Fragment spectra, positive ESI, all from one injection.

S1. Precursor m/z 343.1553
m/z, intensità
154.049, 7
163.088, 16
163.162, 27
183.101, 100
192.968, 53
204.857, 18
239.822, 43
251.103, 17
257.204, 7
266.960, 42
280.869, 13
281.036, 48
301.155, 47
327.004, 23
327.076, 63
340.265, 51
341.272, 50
Ion formula probably C20H23O5+. This scan alone may not settle the call. Some main peaks are unassigned, so the spectrum may be mixed. RT = 76 s

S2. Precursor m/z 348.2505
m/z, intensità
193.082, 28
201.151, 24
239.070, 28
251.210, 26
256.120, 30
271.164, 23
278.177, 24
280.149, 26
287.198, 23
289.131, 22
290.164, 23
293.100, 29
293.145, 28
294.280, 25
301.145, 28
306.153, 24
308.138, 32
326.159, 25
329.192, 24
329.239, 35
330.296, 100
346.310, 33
Ion formula probably C19H35NNaO3+. Another ion of the same compound would help confirm this. Some main peaks are unassigned, so the spectrum may be mixed. RT = 312 s

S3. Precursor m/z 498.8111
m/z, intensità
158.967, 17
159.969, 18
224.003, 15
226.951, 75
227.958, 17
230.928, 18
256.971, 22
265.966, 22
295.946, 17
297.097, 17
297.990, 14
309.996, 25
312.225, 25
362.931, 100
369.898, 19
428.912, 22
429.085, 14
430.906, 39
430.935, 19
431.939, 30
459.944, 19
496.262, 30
Likely inorganic or metal-containing ion. RT = 606 s

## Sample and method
Organism or sample type: Homo sapiens
Instrument: maXis
Preparation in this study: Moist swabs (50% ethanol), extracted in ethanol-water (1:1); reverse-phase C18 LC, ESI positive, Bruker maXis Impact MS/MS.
Extract: ethanol-water (1:1)
Method: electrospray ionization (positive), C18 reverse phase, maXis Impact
Material: skin swab
Clinical group: healthy
Dataset: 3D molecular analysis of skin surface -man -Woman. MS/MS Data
